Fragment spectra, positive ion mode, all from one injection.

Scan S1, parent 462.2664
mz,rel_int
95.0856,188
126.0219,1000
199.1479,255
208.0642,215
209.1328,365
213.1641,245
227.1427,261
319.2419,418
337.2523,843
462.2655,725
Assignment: Ion formula probably C26H40NO4S+. Estimated probability 0.64. tR 291 s.
Fragment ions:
- 95.0856: C7H11+
- 126.0219: C2H8NO3S+
- 199.1479: C15H19+
- 208.0642: C7H14NO4S+
- 209.1328: C16H17+
- 213.1641: C16H21+
- 227.1427: C16H19O+
- 319.2419: C24H31+ (C2H9NO4S lost)
- 337.2523: C24H33O+ (C2H7NO3S lost)
- 462.2655: C26H40NO4S+ precursor

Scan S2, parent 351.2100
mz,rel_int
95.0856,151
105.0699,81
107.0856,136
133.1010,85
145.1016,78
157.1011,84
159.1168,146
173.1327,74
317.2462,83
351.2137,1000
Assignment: Small ions: 173.1327 C13H17+, 159.1168 C12H15+, 157.1011 C12H13+, 145.1016 C11H13+, 133.1010 C10H13+, 107.0856 C8H11+, 105.0699 C8H9+, 95.0856 C7H11+. Candidate ion formulas, none certain: C19H31N2O2S+ 0.44. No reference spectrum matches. tR 289 s.

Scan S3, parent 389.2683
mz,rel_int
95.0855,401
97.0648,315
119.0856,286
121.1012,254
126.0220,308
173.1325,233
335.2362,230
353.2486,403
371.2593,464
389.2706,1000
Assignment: [M+H]+ of C24H36O4; a weak lead is 7alpha-hydroxy-3-oxochol-4-en-24-oate, CC(CCC(=O)O)C1CCC2C3C(O)CC4=CC(=O)CCC4(C)C3CCC12C or something close to it. Class: Steroids and steroid derivatives. Estimated probability 0.56. tR 310 s.
Fragment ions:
- 95.0855: C7H11+
- 97.0648: C6H9O+
- 119.0856: C9H11+
- 121.1012: C9H13+
- 173.1325: C13H17+
- 335.2362: C24H31O+ (3 H2O lost)
- 353.2486: C24H33O2+ (2 H2O lost)
- 371.2593: C24H35O3+ (H2O lost)
- 389.2706: C24H37O4+ precursor
Ranked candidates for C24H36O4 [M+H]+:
- 7alpha-hydroxy-3-oxochol-4-en-24-oate, CC(CCC(=O)O)C1CCC2C3C(O)CC4=CC(=O)CCC4(C)C3CCC12C (27%)
- 6beta-Hydroxy-3-oxochol-4-en-24-oic Acid, CC(CCC(=O)O)C1CCC2C3CC(O)C4=CC(=O)CCC4(C)C3CCC12C (19%)
- CC(CCC(=O)O)C1CCC2C3CCC4=CC(=O)CCC4(C)C3(O)CCC12C (3%)
- none of these (51%)

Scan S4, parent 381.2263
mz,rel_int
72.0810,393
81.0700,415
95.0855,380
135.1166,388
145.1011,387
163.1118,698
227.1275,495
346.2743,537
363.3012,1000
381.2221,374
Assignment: Ion formula probably C21H33O6+. The call may need more than this one scan. Estimated probability 0.59. tR 292 s.
Fragment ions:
- 81.0700: C6H9+
- 95.0855: C7H11+
- 135.1166: C10H15+
- 145.1011: C11H13+
- 163.1118: C11H15O+
- 227.1275: C12H19O4+ (C9H14O2 lost)

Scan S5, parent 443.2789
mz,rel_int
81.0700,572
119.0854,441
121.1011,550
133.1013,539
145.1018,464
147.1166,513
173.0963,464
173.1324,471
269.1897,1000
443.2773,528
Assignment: Ion formula probably C27H39O5+. A better scan would help confirm this. Estimated probability 0.86. tR 294 s.
Fragment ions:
- 81.0700: C6H9+
- 119.0854: C9H11+
- 121.1011: C9H13+
- 133.1013: C10H13+
- 145.1018: C11H13+
- 147.1166: C11H15+
- 173.0963: C12H13O+
- 173.1324: C13H17+
- 269.1897: C19H25O+ (C8H14O4 lost)
- 443.2773: C27H39O5+ precursor

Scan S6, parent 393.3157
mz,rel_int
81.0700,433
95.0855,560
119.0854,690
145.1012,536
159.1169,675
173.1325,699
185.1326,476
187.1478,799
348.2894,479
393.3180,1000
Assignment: Candidate ion formulas, none certain: C28H41O+ 0.69. Assuming C28H41O+: assigned ions: 187.1478 C14H19+, 185.1326 C14H17+, 173.1325 C13H17+, 159.1169 C12H15+, 145.1012 C11H13+, 119.0854 C9H11+, 95.0855 C7H11+, 81.0700 C6H9+. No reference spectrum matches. tR 298 s.

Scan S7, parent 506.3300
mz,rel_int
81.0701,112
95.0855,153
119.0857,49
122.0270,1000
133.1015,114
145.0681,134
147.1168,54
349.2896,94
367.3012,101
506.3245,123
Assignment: Ion formula probably C29H48NO4S+. Estimated probability 0.53. tR 310 s.
Fragment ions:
- 81.0701: C6H9+
- 95.0855: C7H11+
- 119.0857: C9H11+
- 122.0270: C3H8NO2S+
- 133.1015: C10H13+
- 145.0681: C7H13OS+
- 147.1168: C11H15+
- 349.2896: C26H37+ (C3H11NO4S lost)
- 506.3245: C29H48NO4S+ precursor

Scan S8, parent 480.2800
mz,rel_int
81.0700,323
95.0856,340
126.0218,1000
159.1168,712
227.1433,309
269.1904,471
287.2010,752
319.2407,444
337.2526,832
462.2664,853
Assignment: [M+H-2H2O]+ of C26H45NO7S; probably Taurocholic acid, CC(CCC(=O)NCCS(=O)(=O)O)C1CCC2C3C(O)CC4CC(O)CCC4(C)C3CC(O)C12C or a near isomer. Estimated probability 0.81. tR 291 s.
Fragment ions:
- 81.0700: C6H9+
- 95.0856: C7H11+
- 126.0218: C2H8NO3S+
- 159.1168: C12H15+
- 227.1433: C16H19O+
- 269.1904: C19H25O+
- 287.2010: C19H27O2+ (C7H15NO3S lost)
- 319.2407: C24H31+ (C2H11NO5S lost)
- 337.2526: C24H33O+ (C2H9NO4S lost)
- 462.2664: C26H40NO4S+ (H2O lost)
Ranked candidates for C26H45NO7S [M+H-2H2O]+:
- Taurocholic acid, CC(CCC(=O)NCCS(=O)(=O)O)C1CCC2C3C(O)CC4CC(O)CCC4(C)C3CC(O)C12C (18%)
- none of these (82%)

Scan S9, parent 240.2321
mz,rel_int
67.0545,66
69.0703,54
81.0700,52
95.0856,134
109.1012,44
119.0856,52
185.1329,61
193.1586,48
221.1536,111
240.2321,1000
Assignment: Ion formula probably C15H30NO+. Estimated probability 0.77. tR 297 s.
Fragment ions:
- 67.0545: C5H7+ (C10H23NO lost)
- 69.0703: C5H9+ (C10H21NO lost)
- 81.0700: C6H9+ (C9H21NO lost)
- 95.0856: C7H11+ (C8H19NO lost)
- 109.1012: C8H13+ (C7H17NO lost)
- 119.0856: C9H11+ (C6H19NO lost)
- 240.2321: C15H30NO+ precursor

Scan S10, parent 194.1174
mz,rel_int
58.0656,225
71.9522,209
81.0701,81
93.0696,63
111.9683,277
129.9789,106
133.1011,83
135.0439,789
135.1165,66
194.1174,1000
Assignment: Likely formula C11H16NO2 ([M]+, ion C11H16NO2+). Estimated probability 0.78. tR 312 s.
Fragment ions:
- 58.0656: C3H8N+ (C8H8O2 lost)
- 81.0701: C6H9+ (C5H7NO2 lost)
- 93.0696: C7H9+ (C4H7NO2 lost)
- 133.1011: C10H13+ (CH3NO2 lost)
- 135.0439: C8H7O2+ (C3H9N lost)
- 135.1165: C10H15+ (CHNO2 lost)
- 194.1174: C11H16NO2+ precursor
Ranked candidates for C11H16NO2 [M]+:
- (4-carboxyphenyl)methyl-trimethylazanium, C[N+](C)(C)Cc1ccc(C(=O)O)cc1 (48%)
- (3-carboxyphenyl)methyl-trimethylazanium, C[N+](C)(C)Cc1cccc(C(=O)O)c1 (3%)
- none of these (49%)

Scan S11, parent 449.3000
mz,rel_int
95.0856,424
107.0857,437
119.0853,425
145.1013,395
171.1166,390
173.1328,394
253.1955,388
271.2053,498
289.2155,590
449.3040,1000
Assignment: Small ions: 173.1328 C13H17+, 171.1166 C13H15+, 145.1013 C11H13+, 119.0853 C9H11+, 107.0857 C8H11+, 95.0856 C7H11+. Formula: undetermined. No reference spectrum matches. tR 306 s.

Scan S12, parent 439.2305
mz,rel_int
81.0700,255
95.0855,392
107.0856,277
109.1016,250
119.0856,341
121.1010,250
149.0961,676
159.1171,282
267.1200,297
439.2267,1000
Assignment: Small ions: 159.1171 C12H15+, 149.0961 C10H13O+, 121.1010 C9H13+, 119.0856 C9H11+, 109.1016 C8H13+, 107.0856 C8H11+, 95.0855 C7H11+, 81.0700 C6H9+. Formula: undetermined. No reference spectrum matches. tR 292 s.

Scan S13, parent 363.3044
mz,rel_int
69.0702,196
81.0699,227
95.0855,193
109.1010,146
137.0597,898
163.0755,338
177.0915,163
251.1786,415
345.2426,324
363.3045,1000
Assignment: Small ions: 109.1010 C8H13+, 95.0855 C7H11+, 81.0699 C6H9+, 69.0702 C5H9+. Formula: undetermined. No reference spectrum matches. tR 296 s.

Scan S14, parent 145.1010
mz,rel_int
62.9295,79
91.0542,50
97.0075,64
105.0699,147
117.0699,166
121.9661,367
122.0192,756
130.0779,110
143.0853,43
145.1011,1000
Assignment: Composition C11H13+; not identified further. A better scan would help confirm this. tR 298 s.

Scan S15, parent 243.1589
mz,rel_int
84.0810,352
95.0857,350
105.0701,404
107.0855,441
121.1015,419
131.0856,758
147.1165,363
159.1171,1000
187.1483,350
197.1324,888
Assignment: Small ions: 121.1015 C9H13+, 107.0855 C8H11+, 95.0857 C7H11+, 84.0810 C5H10N+. Commonly read as 84.0810 (lysine or pipecolate immonium), though other structures fit. Formula: undetermined. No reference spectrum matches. tR 301 s.

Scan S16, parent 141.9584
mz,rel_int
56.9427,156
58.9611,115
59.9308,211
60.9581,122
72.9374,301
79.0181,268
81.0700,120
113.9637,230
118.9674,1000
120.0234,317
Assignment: Likely inorganic or metal-containing ion. Estimated probability 0.80. tR 312 s.

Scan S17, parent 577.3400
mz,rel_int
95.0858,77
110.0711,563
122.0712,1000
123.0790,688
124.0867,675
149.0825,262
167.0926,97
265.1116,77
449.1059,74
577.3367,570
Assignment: Small ions: 167.0926 C7H11N4O+, 124.0867 C6H10N3+, 122.0712 C6H8N3+, 110.0711 C5H8N3+, 95.0858 C7H11+. Commonly read as 110.0711 (histidine immonium), though other structures fit. Formula: undetermined. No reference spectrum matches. tR 291 s.

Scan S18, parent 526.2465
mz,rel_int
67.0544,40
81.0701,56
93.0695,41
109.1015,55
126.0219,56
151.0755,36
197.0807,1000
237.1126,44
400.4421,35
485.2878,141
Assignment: Ion formula probably C26H40NO8S+. Estimated probability 0.81. tR 310 s.
Fragment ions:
- 81.0701: C6H9+
- 93.0695: C7H9+
- 109.1015: C8H13+
- 126.0219: C2H8NO3S+
- 197.0807: C10H13O4+
- 237.1126: C13H17O4+

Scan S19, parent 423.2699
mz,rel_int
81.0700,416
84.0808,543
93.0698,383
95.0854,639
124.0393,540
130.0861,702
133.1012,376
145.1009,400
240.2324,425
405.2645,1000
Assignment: Small ions: 145.1009 C11H13+, 133.1012 C10H13+, 130.0861 C6H12NO2+, 124.0393 C6H6NO2+, 95.0854 C7H11+, 93.0698 C7H9+, 84.0808 C5H10N+, 81.0700 C6H9+. Commonly read as 84.0808 (lysine or pipecolate immonium), though other structures fit. Formula: undetermined. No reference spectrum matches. tR 292 s.

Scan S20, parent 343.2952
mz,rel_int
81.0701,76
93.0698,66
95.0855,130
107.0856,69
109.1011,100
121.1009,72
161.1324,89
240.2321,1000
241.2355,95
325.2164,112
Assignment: Composition C19H39N2O3+; not identified further. A better scan would help confirm this. Estimated probability 0.95. tR 297 s.
Fragment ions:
- 81.0701: C6H9+
- 93.0698: C7H9+
- 95.0855: C7H11+
- 107.0856: C8H11+
- 109.1011: C8H13+
- 121.1009: C9H13+
- 161.1324: C12H17+ (C7H22N2O3 lost)
- 240.2321: C15H30NO+ (C4H9NO2 lost)

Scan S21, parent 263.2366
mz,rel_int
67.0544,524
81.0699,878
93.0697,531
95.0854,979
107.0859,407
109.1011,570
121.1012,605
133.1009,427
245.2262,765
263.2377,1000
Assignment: Composition C18H31O+; not identified further. Class: Fatty Acyls. Estimated probability 1.00. tR 306 s.
Fragment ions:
- 67.0544: C5H7+ (C13H24O lost)
- 81.0699: C6H9+ (C12H22O lost)
- 93.0697: C7H9+ (C11H22O lost)
- 95.0854: C7H11+ (C11H20O lost)
- 107.0859: C8H11+ (C10H20O lost)
- 109.1011: C8H13+ (C10H18O lost)
- 121.1012: C9H13+ (C9H18O lost)
- 133.1009: C10H13+ (C8H18O lost)
- 245.2262: C18H29+ (H2O lost)
- 263.2377: C18H31O+ precursor

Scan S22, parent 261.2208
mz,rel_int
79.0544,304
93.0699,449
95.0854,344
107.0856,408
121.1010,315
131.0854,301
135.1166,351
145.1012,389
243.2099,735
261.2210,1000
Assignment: A weak lead: FA 18:3, C18H30O2, [M+H-H2O]+. Estimated probability 0.54. tR 292 s.
Fragment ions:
- 79.0544: C6H7+ (C12H22O lost)
- 93.0699: C7H9+ (C11H20O lost)
- 95.0854: C7H11+ (C11H18O lost)
- 107.0856: C8H11+ (C10H18O lost)
- 121.1010: C9H13+ (C9H16O lost)
- 131.0854: C10H11+ (C8H18O lost)
- 135.1166: C10H15+ (C8H14O lost)
- 145.1012: C11H13+ (C7H16O lost)
- 243.2099: C18H27+ (H2O lost)
- 261.2210: C18H29O+ precursor

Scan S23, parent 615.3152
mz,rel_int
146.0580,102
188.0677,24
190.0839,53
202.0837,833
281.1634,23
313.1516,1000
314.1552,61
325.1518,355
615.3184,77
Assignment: Likely Urobilinogen, CCC1=C(C)C(Cc2[nH]c(Cc3[nH]c(CC4NC(=O)C(C)=C4CC)c(C)c3CCC(=O)O)c(CCC(=O)O)c2C)NC1=O (C33H44N4O6, [M+Na]+). Estimated probability 0.74. tR 305 s.
Fragment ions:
- 146.0580: C7H9NNaO+
- 190.0839: C9H13NNaO2+
- 202.0837: C10H13NNaO2+
- 615.3184: C33H44N4NaO6+ precursor
Ranked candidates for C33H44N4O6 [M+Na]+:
- Urobilinogen, CCC1=C(C)C(Cc2[nH]c(Cc3[nH]c(CC4NC(=O)C(C)=C4CC)c(C)c3CCC(=O)O)c(CCC(=O)O)c2C)NC1=O (74%)
- CCC1=C(C)C(Cc2[nH]c(Cc3[nH]c(CC4NC(=O)C(CC)=C4C)c(C)c3CCC(=O)O)c(CCC(=O)O)c2C)NC1=O (8%)
- none of these (18%)

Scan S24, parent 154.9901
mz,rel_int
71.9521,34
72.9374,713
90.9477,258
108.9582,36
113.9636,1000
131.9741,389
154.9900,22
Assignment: Likely inorganic or metal-containing ion. Estimated probability 0.80. tR 303 s.

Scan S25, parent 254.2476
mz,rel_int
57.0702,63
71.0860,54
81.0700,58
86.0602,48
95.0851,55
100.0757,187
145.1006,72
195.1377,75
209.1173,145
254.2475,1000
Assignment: Ion formula probably C16H32NO+. Estimated probability 0.80. tR 311 s.
Fragment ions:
- 57.0702: C4H9+ (C12H23NO lost)
- 71.0860: C5H11+ (C11H21NO lost)
- 81.0700: C6H9+ (C10H23NO lost)
- 86.0602: C4H8NO+ (C12H24 lost)
- 95.0851: C7H11+ (C9H21NO lost)
- 100.0757: C5H10NO+ (C11H22 lost)
- 254.2475: C16H32NO+ precursor

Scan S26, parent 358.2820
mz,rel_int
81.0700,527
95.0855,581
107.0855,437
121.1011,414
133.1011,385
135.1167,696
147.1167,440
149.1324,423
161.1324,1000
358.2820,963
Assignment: Composition C24H37O2+; not identified further. What was isolated is the M+1 isotope of that ion. Estimated probability 0.97. tR 308 s.

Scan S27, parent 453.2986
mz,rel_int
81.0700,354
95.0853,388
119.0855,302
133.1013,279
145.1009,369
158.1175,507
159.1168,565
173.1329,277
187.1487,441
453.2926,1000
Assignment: Small ions: 173.1329 C13H17+, 159.1168 C12H15+, 158.1175 C8H16NO2+, 145.1009 C11H13+, 133.1013 C10H13+, 119.0855 C9H11+, 95.0853 C7H11+, 81.0700 C6H9+. Formula: undetermined. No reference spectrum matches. tR 294 s.

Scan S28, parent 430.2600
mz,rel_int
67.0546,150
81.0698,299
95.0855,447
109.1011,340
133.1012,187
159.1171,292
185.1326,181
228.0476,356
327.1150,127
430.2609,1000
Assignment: Candidate ion formulas, none certain: C22H40NO5S+ 0.54. Assuming C22H40NO5S+: main product ions: 185.1326 C14H17+, 159.1171 C12H15+, 133.1012 C10H13+, 109.1011 C8H13+, 95.0855 C7H11+, 81.0698 C6H9+, 67.0546 C5H7+. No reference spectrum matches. tR 289 s.

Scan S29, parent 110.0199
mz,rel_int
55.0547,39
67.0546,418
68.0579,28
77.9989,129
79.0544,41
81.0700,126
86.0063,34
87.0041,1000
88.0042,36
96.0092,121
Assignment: Formula: undetermined. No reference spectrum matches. tR 293 s.

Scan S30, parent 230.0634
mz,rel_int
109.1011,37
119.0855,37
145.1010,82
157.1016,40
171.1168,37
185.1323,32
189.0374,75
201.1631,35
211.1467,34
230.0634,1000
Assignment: Formula: undetermined. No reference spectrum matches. tR 295 s.

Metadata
Organism or sample type: Mus musculus
Acquired on: Q Exactive
Study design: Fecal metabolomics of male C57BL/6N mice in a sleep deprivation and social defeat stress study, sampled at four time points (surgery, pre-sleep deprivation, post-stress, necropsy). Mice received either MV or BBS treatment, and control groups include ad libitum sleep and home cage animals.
Extract: methanol-water (1:1)
Method: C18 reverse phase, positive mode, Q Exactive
Strain: C57BL/6N
Sleep: ad libitum
Latitude and longitude as deposited: 42.06 N, 87.67 W
Material: stool
Treatment: BBS (control)
Time: necropsy
Project: ONR Primary - Stool
